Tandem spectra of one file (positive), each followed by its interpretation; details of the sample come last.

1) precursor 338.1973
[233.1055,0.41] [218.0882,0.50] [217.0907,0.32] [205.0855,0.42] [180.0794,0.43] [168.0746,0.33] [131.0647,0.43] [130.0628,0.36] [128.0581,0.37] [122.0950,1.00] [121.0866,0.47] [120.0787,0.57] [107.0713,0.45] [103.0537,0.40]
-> Fragments with one fitting formula: 103.0537 C8H7+. Retention 1583 s.

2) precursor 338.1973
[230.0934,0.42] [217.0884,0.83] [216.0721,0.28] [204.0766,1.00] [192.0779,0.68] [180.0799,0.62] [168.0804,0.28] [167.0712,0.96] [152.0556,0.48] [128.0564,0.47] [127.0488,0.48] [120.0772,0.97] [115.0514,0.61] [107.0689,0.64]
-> Unassigned. Retention 1583 s.

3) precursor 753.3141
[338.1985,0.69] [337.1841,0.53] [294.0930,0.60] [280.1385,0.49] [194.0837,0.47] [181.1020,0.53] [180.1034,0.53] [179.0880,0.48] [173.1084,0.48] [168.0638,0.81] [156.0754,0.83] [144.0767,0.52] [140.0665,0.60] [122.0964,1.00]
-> Fragments with one fitting formula: 122.0964 C8H12N+. Retention 1586 s.

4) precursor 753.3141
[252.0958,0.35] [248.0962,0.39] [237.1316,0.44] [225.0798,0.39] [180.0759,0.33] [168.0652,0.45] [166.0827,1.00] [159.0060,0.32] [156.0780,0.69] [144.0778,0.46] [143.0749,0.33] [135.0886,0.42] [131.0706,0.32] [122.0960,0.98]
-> Fragments with one fitting formula: 168.0652 C8H10NO3+, 122.0960 C8H12N+. Retention 1587 s.

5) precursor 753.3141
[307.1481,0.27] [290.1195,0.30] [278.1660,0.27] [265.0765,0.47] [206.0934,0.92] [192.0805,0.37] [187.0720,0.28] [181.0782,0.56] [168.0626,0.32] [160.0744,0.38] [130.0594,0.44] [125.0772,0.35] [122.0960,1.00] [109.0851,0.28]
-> Fragments with one fitting formula: 122.0960 C8H12N+. Retention 1587 s.

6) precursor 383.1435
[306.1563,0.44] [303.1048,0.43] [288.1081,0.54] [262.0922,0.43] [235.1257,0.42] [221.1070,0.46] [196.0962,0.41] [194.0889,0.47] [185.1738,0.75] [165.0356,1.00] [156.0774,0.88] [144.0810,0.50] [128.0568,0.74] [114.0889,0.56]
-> Unknown. Retention 1587 s.

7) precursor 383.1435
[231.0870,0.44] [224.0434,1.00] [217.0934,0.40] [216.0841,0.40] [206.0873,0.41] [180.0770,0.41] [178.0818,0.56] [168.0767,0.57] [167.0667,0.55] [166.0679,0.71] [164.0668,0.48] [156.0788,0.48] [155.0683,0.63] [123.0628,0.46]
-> Not annotated. Retention 1588 s.

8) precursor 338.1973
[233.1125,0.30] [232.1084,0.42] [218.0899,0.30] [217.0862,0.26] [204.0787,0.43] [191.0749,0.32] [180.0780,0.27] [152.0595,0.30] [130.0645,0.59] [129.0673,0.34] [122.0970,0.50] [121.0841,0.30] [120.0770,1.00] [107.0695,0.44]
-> Fragments with one fitting formula: 130.0645 C9H8N+, 107.0695 C4H11O3+. Often a marker: 130.0645 (indole methylene); isomers are possible. Retention 1592 s.

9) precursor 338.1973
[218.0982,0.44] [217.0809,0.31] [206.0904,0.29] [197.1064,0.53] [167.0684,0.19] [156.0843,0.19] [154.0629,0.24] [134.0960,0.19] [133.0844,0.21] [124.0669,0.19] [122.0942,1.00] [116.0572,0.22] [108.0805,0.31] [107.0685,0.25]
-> Fragments with one fitting formula: 134.0960 C9H12N+, 108.0805 C7H10N+. Retention 1596 s.

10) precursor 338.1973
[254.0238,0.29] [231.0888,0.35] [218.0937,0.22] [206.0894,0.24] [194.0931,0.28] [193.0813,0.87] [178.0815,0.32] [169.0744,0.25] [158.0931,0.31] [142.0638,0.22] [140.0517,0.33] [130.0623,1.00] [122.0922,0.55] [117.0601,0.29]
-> No annotation. Retention 1597 s.

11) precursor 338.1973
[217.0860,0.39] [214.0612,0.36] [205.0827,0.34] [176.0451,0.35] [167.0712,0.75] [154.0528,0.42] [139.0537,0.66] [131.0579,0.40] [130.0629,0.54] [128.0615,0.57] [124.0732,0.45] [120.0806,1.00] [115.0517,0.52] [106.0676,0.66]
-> Fragments with one fitting formula: 120.0806 C8H10N+. Often a marker: 120.0806 (phenylalanine immonium); isomers are possible. Retention 1597 s.

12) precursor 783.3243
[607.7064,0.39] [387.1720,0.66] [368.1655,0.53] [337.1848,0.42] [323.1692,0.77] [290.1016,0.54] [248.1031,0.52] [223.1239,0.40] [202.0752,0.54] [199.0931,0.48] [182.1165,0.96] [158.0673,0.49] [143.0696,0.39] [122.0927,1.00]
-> Fragments with one fitting formula: 143.0696 C7H11O3+. Retention 1597 s.

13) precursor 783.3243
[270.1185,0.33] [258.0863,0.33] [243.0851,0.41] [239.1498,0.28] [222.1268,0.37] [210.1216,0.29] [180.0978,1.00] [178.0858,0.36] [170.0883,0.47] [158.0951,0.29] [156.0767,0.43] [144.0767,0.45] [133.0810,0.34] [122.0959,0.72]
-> Fragments with one fitting formula: 144.0767 C5H10N3O2+, 122.0959 C8H12N+. Retention 1598 s.

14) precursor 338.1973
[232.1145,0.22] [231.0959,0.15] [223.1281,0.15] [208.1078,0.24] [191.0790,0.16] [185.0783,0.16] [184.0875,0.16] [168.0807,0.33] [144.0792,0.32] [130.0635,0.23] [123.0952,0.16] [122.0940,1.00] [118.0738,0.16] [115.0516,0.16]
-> Not annotated. Retention 1602 s.

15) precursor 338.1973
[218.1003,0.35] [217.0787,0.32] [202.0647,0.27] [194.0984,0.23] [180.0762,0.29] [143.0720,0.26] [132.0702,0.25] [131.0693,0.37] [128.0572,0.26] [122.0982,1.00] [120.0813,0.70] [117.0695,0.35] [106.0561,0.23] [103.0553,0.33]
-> Fragments with one fitting formula: 117.0695 C9H9+. Retention 1603 s.

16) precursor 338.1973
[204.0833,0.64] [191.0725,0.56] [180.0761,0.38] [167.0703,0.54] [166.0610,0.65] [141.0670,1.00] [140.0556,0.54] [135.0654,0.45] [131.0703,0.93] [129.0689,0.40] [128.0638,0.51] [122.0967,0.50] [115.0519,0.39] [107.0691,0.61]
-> Fragments with one fitting formula: 167.0703 C9H11O3+, 131.0703 C6H11O3+, 129.0689 C10H9+. Retention 1603 s.

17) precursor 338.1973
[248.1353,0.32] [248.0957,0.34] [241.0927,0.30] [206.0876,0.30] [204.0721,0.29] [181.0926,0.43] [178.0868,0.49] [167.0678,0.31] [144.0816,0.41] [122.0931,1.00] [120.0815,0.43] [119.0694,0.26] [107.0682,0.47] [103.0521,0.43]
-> Fragments with one fitting formula: 119.0694 C5H11O3+. Retention 1608 s.

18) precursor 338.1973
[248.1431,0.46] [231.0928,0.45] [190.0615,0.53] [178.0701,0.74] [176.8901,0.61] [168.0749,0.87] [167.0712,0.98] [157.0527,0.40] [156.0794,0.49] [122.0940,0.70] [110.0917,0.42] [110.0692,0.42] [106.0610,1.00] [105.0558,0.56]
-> Unknown. Retention 1608 s.

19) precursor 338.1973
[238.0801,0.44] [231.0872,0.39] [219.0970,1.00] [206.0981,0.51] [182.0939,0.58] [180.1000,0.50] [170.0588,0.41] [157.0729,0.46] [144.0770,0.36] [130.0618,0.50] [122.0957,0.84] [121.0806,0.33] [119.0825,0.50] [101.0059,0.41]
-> Fragments with one fitting formula: 122.0957 C8H12N+. Retention 1613 s.

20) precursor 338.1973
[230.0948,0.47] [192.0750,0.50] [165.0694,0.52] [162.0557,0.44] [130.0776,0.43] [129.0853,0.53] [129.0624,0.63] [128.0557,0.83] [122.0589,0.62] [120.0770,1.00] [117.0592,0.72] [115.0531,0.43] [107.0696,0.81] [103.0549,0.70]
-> Fragments with one fitting formula: 107.0696 C4H11O3+. Retention 1613 s.

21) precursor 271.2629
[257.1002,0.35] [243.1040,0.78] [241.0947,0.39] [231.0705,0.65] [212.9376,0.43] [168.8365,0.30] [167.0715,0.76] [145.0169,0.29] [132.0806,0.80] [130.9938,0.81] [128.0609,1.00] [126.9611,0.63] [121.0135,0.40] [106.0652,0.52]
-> No annotation. Retention 1616 s.

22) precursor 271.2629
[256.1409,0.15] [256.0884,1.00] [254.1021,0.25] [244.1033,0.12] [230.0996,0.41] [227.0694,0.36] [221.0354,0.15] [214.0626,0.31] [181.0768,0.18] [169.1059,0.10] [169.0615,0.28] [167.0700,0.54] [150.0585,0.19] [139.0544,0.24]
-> Unknown. Retention 1616 s.

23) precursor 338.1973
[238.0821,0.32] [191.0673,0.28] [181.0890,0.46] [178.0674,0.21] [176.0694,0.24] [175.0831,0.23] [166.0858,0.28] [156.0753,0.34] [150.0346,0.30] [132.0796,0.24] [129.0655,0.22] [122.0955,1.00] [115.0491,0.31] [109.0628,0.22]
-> Fragments with one fitting formula: 166.0858 C9H12NO2+, 129.0655 C5H9N2O2+, 122.0955 C8H12N+. Retention 1623 s.

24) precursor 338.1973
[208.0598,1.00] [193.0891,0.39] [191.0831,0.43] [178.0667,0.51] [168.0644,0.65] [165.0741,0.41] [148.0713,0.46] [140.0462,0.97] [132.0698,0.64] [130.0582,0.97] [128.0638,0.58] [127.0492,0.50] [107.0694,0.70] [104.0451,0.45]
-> Fragments with one fitting formula: 127.0492 C5H7N2O2+, 107.0694 C4H11O3+. Retention 1624 s.

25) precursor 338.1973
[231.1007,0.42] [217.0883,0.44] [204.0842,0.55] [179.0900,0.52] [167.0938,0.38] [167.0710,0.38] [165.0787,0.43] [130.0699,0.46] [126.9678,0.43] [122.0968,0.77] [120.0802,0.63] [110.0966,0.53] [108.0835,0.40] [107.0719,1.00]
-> Fragments with one fitting formula: 120.0802 C8H10N+. Often a marker: 120.0802 (phenylalanine immonium); isomers are possible. Retention 1628 s.

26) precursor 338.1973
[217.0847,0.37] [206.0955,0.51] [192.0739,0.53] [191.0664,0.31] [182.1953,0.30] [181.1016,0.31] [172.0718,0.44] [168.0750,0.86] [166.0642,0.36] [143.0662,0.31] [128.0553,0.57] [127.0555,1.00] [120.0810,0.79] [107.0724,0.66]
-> No confident match or formula. Retention 1629 s.

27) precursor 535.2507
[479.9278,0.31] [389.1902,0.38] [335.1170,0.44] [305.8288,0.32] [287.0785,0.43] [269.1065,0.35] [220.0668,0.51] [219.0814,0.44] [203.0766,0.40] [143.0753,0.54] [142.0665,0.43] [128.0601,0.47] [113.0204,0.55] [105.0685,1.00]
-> Neutral losses: C6H10O4 to 389.1902. Retention 1633 s.

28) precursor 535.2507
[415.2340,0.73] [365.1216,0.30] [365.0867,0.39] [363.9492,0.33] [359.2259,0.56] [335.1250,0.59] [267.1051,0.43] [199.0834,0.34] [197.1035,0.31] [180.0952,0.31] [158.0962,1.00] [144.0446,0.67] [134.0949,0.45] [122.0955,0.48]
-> Fragments with one fitting formula: 158.0962 C11H12N+, 122.0955 C8H12N+. Retention 1638 s.

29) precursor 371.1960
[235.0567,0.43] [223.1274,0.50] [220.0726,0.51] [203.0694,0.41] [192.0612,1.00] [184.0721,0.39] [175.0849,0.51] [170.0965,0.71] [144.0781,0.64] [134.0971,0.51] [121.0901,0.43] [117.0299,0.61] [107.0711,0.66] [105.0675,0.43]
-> Unknown. Retention 1643 s.

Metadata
Species: Mostuea brunonis
Mass spectrometer: Agilent 6530 QTOF
Preparation in this study: Stem alkaloid extract analysed on an Agilent 6530 QTOF.
Extract: alkaloid extract
Material: stem
Method: Agilent 6530 QTOF
Data set: Mostuea brunonis stem alkaloid extract
Tags: Alkaloid, sarpagane, Gelsemiaceae
